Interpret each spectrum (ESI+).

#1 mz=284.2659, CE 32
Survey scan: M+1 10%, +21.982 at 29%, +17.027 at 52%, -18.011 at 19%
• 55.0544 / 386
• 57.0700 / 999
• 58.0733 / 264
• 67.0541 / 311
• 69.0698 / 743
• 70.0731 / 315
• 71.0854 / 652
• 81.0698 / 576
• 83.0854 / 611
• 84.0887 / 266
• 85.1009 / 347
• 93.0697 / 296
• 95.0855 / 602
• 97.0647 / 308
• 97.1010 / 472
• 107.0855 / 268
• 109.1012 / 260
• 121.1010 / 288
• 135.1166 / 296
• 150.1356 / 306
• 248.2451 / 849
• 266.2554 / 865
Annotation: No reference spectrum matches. Formula: undetermined. Precursor loses H2O to 266.2554, 2 H2O to 248.2451. By mass alone: 83.0854 C6H11+, 81.0698 C6H9+, 71.0854 C5H11+, 69.0698 C5H9+, 67.0541 C5H7+, 57.0700 C4H9+, 55.0544 C4H7+. It comes off at 0.0 min.

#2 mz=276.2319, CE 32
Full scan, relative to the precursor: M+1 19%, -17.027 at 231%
• 55.0545 / 457 C4H7+
• 57.0701 / 458 C4H9+
• 67.0542 / 999 C5H7+
• 69.0699 / 555 C5H9+
• 79.0542 / 840 C6H7+
• 81.0698 / 926 C6H9+
• 91.0541 / 898 C7H7+
• 93.0696 / 940 C7H9+
• 95.0854 / 878 C7H11+
• 97.0647 / 560 C6H9O+
• 105.0699 / 664 C8H9+
• 107.0856 / 892 C8H11+
• 109.1012 / 539 C8H13+
• 115.0753 / 867
• 119.0855 / 606 C9H11+
• 121.1012 / 680
• 131.0854 / 524 C10H11+
• 135.1170 / 509 C10H15+
• 192.1464 / 528
• 241.1073 / 728
• 258.1928 / 593
• 276.2358 / 637
Annotation: Ion formula probably C18H30NO+. Confidence 0.56. It comes off at 0.2 min.

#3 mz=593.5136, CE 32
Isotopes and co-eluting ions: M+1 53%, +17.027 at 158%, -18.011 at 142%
• 57.0700 / 223 C4H9+
• 67.0540 / 320 C5H7+
• 71.0854 / 234 C5H11+
• 81.0698 / 414 C6H9+
• 85.1011 / 155 C6H13+
• 93.0704 / 144 C7H9+
• 95.0854 / 412 C7H11+
• 109.1001 / 167 C8H13+
• 213.7894 / 459
• 263.2368 / 195 C18H31O+
• 300.9738 / 265
• 301.0108 / 269
• 313.2721 / 999 C19H37O3+
• 337.2727 / 416 C21H37O3+
• 529.4489 / 180
• 575.5065 / 742 C37H67O4+
• 593.5112 / 429 C37H69O5+ (precursor)
Annotation: Ion formula probably C37H69O5+. It comes off at 0.3 min.

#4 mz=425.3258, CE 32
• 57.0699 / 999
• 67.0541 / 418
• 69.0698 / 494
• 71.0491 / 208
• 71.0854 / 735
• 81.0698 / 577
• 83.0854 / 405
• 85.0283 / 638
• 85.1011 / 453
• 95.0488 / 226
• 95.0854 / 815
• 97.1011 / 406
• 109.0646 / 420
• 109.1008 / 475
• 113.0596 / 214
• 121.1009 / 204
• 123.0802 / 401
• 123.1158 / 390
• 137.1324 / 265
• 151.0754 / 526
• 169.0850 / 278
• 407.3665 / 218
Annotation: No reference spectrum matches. Candidate ion formulas, none certain: C25H45O5+, score 0.82. Top candidate: [M+H]+ of C25H44O5. Assuming C25H45O5+: assigned ions: 169.0850 C9H13O3+, 151.0754 C9H11O2+, 137.1324 C10H17+, 113.0596 C6H9O2+, 109.1008 C8H13+, 109.0646 C7H9O+, 97.1011 C7H13+, 95.0854 C7H11+, 95.0488 C6H7O+, 85.1011 C6H13+, 85.0283 C4H5O2+, 83.0854 C6H11+, 81.0698 C6H9+, 71.0854 C5H11+, 71.0491 C4H7O+, 69.0698 C5H9+, 67.0541 C5H7+, 57.0699 C4H9+. The spectrum may be mixed. It comes off at 0.4 min.

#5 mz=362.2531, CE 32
• 55.0544 / 498 C4H7+
• 67.0541 / 550 C5H7+
• 69.0697 / 457 C5H9+
• 79.0542 / 496 C6H7+
• 81.0698 / 999 C6H9+
• 83.0857 / 420 C6H11+
• 91.0542 / 441 C7H7+
• 93.0697 / 367 C7H9+
• 95.0854 / 901 C7H11+
• 97.0649 / 541 C6H9O+
• 99.0441 / 424 C5H7O2+
• 102.0913 / 323
• 107.0853 / 350 C8H11+
• 109.1014 / 657 C8H13+
• 113.0596 / 352 C6H9O2+
• 119.0850 / 432 C9H11+
• 121.1013 / 331
• 123.0801 / 387
• 133.1007 / 338 C10H13+
• 145.1023 / 297
• 216.2027 / 482
• 327.2523 / 572
Annotation: The ion is C18H36NO6+. This scan alone may not settle the call. Confidence 0.92. The spectrum may be mixed. It comes off at 0.5 min.

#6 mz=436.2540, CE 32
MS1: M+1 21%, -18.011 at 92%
• 55.0544 / 239 C4H7+
• 57.0337 / 213 C3H5O+
• 59.0493 / 230 C3H7O+
• 67.0542 / 152 C5H7+
• 69.0700 / 155 C5H9+
• 71.0490 / 172 C4H7O+
• 73.0647 / 175 C4H9O+
• 83.0491 / 145 C5H7O+
• 95.0854 / 221 C7H11+
• 97.0646 / 999 C6H9O+
• 99.0440 / 973 C5H7O2+
• 99.0802 / 166 C6H11O+
• 101.0595 / 299 C5H9O2+
• 109.0645 / 155 C7H9O+
• 111.0803 / 277 C7H11O+
• 113.0596 / 549 C6H9O2+
• 113.0962 / 140 C7H13O+
• 115.0750 / 304 C6H11O2+
• 123.0802 / 526
• 131.0701 / 145 C6H11O3+
• 157.0853 / 360 C8H13O3+
• 436.2565 / 487 C20H38NO9+ (precursor)
Annotation: Ion C20H38NO9+, likely [M+NH4]+ of C20H34O9; structure open. Confidence 0.83. It comes off at 0.6 min.

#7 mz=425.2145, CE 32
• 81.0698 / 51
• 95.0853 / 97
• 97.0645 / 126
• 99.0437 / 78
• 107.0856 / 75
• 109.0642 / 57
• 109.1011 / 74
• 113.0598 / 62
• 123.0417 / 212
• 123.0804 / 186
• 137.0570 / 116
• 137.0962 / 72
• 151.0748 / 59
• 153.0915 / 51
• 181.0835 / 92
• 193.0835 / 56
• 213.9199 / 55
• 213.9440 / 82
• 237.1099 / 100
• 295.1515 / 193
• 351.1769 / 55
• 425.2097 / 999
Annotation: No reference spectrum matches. Candidate ion formulas, none certain: C20H34NaO8+, score 0.24. By mass alone: 109.1011 C8H13+, 107.0856 C8H11+, 95.0853 C7H11+, 81.0698 C6H9+. The spectrum may be mixed. It comes off at 0.7 min.

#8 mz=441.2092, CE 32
• 95.0854 / 281 C7H11+
• 97.0642 / 426 C6H9O+
• 99.0438 / 310 C5H7O2+
• 101.0594 / 258 C5H9O2+
• 113.0593 / 195 C6H9O2+
• 121.0621 / 354 C6H10NaO+
• 123.0416 / 999 C5H8NaO2+
• 123.0801 / 626
• 137.0569 / 734 C6H10NaO2+
• 139.0741 / 391 C8H11O2+
• 165.0529 / 199 C7H10NaO3+
• 179.1045 / 245 C9H16NaO2+
• 181.0826 / 432 C8H14NaO3+
• 195.0996 / 333 C9H16NaO3+
• 197.0772 / 233 C8H14NaO4+
• 209.1146 / 260 C10H18NaO3+
• 237.1103 / 231
• 253.1414 / 264
• 300.9811 / 315
• 311.1221 / 218
• 311.1826 / 259
• 353.1935 / 195
Annotation: Ion C20H34NaO9+, likely [M+Na]+ of C20H34O9; structure open. This ion alone may not settle the call. Confidence 0.81. The spectrum may be mixed. It comes off at 0.7 min.

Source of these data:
Sample origin: Mus musculus
Mass spectrometer: Thermo Q Exactive HF hybrid Orbitrap
Run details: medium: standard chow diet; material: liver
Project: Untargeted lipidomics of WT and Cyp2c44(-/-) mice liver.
